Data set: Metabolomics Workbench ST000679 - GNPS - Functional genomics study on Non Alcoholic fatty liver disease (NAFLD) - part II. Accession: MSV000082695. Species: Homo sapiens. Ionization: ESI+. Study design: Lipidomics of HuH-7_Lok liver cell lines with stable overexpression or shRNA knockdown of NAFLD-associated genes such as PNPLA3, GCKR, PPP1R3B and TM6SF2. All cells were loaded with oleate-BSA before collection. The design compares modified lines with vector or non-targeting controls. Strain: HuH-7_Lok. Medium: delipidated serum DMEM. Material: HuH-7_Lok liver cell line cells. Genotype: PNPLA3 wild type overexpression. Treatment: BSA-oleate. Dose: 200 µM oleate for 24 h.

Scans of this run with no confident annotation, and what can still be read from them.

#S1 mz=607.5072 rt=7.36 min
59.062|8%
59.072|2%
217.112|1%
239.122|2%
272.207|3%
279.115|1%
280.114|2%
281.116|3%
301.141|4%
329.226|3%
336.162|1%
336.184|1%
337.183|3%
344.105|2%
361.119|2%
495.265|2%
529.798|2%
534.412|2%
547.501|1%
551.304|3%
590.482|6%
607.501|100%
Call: Neutral losses: NH3 to 590.482. Small ions: 59.062 C2H7N2+. No confident formula. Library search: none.

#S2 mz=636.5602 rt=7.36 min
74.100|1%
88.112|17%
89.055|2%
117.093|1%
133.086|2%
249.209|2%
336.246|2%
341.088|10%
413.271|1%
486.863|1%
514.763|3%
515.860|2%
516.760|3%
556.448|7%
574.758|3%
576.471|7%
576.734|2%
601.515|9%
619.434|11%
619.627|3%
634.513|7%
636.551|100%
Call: Small ions: 117.093 C6H13O2+, 88.112 C5H14N+. No confident formula. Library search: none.

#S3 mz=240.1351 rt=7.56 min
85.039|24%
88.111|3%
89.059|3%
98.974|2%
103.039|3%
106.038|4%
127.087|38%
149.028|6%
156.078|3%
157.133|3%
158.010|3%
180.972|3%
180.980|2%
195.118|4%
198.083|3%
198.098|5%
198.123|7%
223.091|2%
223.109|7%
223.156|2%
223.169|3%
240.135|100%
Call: Neutral losses: NH3 to 223.109, C2H2O to 198.123. Ranked ion formulas (unconfirmed): C11H18N3O3+ (65% of fragment height). Top candidate: [M+H]+ of C11H17N3O3. Under C11H18N3O3+: fragments: 223.109 C11H15N2O3+, 198.123 C9H16N3O2+, 157.133 C8H17N2O+, 127.087 C6H11N2O+, 103.039 C4H7O3+, 88.111 C5H14N+, 85.039 C3H5N2O+. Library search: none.

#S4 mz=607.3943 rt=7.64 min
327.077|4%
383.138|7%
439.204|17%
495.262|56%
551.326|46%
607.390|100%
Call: Ion C38H56O4P+, likely [M+H]+ of C38H55O4P; structure open.
Annotated peaks: 383.138 = C22H24O4P+; 439.204 = C26H32O4P+; 495.262 = C30H40O4P+; 551.326 = C34H48O4P+; 607.390 = precursor
Chance of each structure for C38H55O4P [M+H]+: CC(C)(C)c1ccc(OP(=O)(Oc2ccc(C(C)(C)C)cc2C(C)(C)C)Oc2ccc(C(C)(C)C)cc2C(C)(C)C)cc1 (in silico): 0.16; (2-tert-butylphenyl) bis(2,4-ditert-butylphenyl) phosphate, CC(C)(C)c1ccc(OP(=O)(Oc2ccccc2C(C)(C)C)Oc2ccc(C(C)(C)C)cc2C(C)(C)C)c(C(C)(C)C)c1: 0.04; not listed: 0.80

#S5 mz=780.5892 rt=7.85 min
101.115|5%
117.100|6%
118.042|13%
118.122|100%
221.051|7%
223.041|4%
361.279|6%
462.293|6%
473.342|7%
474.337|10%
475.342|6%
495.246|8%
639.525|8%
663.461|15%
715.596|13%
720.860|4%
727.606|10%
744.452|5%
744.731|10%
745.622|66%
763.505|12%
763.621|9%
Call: Tentative composition C45H83NO7P+.
Annotated peaks: 118.122 = C6H16NO+; 462.293 = C23H45NO6P+; 474.337 = C25H49NO5P+

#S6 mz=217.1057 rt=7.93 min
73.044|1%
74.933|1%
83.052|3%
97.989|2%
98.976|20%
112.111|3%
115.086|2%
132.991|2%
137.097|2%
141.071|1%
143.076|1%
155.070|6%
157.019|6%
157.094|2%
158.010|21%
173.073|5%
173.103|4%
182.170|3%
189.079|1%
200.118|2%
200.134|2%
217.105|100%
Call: Small ions: 141.071 C11H9+, 115.086 C5H11N2O+, 112.111 C7H14N+. No confident formula. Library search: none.

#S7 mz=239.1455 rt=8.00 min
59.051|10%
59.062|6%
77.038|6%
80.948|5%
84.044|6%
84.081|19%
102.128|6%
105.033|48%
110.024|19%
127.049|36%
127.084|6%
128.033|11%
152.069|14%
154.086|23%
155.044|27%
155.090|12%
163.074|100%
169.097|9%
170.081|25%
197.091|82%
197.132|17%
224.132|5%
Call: Small ions: 84.044 C4H6NO+. No confident formula. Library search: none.

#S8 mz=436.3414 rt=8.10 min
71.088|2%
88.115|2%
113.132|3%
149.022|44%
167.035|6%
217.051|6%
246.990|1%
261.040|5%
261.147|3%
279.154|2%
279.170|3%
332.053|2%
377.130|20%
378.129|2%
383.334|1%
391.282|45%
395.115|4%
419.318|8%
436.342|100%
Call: Tentative composition C26H46NO4+. This spectrum alone may not be enough to confirm it.
Annotated peaks: 113.132 = C8H17+; 149.022 = C8H5O3+; 167.035 = C8H7O4+; 391.282 = C24H39O4+; 419.318 = C26H43O4+; 436.342 = precursor

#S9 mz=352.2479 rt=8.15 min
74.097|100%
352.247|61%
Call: Tentative composition C20H34NO4+. This scan alone may not settle the call.
Annotated peaks: 74.097 = C4H12N+; 352.247 = precursor

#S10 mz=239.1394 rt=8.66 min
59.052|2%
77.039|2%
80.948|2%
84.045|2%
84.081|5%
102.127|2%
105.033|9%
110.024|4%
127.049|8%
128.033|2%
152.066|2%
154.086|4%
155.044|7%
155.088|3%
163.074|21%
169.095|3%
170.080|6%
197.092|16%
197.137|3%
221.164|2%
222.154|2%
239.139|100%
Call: Neutral losses: C3H6 to 197.092. Small ions: 102.127 C6H16N+, 84.081 C5H10N+, 84.045 C4H6NO+, 77.039 C6H5+. Possible markers: 84.081 (lysine or pipecolate immonium). Ranked ion formulas (unconfirmed): C12H19N2O3+ (74% of fragment height). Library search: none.

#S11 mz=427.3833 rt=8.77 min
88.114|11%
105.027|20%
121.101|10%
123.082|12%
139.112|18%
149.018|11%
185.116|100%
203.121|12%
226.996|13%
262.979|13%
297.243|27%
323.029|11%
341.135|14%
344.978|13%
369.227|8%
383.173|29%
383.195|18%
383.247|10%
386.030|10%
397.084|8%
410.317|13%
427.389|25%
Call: Small ions: 121.101 C9H13+, 88.114 C5H14N+. No confident formula. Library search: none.

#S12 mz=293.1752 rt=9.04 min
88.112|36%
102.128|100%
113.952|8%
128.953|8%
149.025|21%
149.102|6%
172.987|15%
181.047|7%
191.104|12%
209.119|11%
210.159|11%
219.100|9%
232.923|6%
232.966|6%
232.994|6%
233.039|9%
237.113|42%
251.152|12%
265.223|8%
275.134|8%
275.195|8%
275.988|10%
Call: Neutral losses: C4H8 to 237.113. Small ions: 102.128 C6H16N+, 88.112 C5H14N+. Ranked ion formulas (unconfirmed): C18H21N4+ (45% of fragment height). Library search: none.

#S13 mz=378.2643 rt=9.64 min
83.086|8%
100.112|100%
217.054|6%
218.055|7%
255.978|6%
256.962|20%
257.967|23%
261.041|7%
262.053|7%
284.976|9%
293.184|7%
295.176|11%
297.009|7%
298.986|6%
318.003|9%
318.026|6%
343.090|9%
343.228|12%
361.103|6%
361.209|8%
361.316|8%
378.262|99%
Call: Tentative composition C22H36NO4+.
Annotated peaks: 83.086 = C6H11+; 100.112 = C6H14N+; 343.228 = C22H31O3+; 378.262 = precursor

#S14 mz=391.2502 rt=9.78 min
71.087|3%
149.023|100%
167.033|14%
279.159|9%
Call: Ranked ion formulas (unconfirmed): C23H35O5+ (94% of fragment height). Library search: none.

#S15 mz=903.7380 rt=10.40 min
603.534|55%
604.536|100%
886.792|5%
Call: Tentative composition C57H100NaO6+.

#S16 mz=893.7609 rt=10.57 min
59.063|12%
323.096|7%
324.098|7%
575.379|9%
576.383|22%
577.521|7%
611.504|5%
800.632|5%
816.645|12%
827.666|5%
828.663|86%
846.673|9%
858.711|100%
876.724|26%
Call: Ion formula C56H102NaO6+; adduct and structure open. This ion alone may not settle the call.

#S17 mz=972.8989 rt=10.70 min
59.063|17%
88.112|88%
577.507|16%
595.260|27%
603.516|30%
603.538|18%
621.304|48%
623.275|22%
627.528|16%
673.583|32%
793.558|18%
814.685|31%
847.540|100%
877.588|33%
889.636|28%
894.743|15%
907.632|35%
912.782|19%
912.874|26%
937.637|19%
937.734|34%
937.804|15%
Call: Tentative composition C62H118NO6+.

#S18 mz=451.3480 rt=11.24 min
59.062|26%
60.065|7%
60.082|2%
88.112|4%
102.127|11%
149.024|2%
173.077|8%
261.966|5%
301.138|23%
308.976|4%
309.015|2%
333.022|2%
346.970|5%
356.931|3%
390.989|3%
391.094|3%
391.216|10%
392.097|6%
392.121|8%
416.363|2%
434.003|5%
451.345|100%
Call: Small ions: 102.127 C6H16N+, 88.112 C5H14N+, 60.082 C3H10N+, 59.062 C2H7N2+. No confident formula. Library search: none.

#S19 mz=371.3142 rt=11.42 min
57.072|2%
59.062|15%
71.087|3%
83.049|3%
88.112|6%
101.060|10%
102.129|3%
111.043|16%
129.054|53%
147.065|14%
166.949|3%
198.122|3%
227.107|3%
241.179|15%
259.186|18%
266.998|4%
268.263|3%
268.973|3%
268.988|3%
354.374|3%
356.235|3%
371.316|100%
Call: Tentative composition C22H43O4+. This scan alone may not settle the call.
Annotated peaks: 83.049 = C5H7O+; 101.060 = C5H9O2+; 111.043 = C6H7O2+; 129.054 = C6H9O3+; 147.065 = C6H11O4+; 241.179 = C14H25O3+; 371.316 = precursor

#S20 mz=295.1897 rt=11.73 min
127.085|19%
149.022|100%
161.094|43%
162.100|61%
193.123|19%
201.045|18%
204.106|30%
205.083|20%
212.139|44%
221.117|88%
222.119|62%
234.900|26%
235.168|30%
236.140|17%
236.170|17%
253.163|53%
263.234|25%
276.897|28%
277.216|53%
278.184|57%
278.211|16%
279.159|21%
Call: Neutral losses: C2H4O2 to 235.168. No confident formula. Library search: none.

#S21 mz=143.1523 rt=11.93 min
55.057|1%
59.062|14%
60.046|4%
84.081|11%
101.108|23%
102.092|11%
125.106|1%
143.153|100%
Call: Ion C8H19N2+, likely [M+H]+ of C8H18N2; structure open.
Annotated peaks: 84.081 = C5H10N+; 101.108 = C5H13N2+; 143.153 = precursor
Chance of each structure for C8H18N2 [M+H]+: N,N'-di(propan-2-yl)ethene-1,2-diamine, CC(C)NC=CNC(C)C: 0.06; N,N'-di(propan-2-yl)ethanimidamide, CC(=NC(C)C)NC(C)C: 0.06; not listed: 0.88

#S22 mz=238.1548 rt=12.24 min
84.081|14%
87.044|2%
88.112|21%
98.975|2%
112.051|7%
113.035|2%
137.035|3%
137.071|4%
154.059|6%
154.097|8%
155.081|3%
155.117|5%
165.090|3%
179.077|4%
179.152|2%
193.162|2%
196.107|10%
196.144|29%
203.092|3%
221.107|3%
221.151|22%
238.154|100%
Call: Neutral losses: C2H2O to 196.144, C3H6 to 196.107. Small ions: 88.112 C5H14N+, 87.044 C4H7O2+, 84.081 C5H10N+. Possible markers: 84.081 (lysine or pipecolate immonium). Ranked ion formulas (unconfirmed): C12H20N3O2+ (78% of fragment height). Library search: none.

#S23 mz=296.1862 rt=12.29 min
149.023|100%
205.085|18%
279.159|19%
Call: Likely Dibutyl phthalate, CCCCOC(=O)c1ccccc1C(=O)OCCCC or a close isomer (C16H22O4, [M+NH4]+).
Annotated peaks: 149.023 = C8H5O3+; 279.159 = C16H23O4+
Chance of each structure for C16H22O4 [M+NH4]+: Dibutyl phthalate, CCCCOC(=O)c1ccccc1C(=O)OCCCC: 0.45; Diisobutyl phthalate, CC(C)COC(=O)c1ccccc1C(=O)OCC(C)C: 0.03; not listed: 0.52
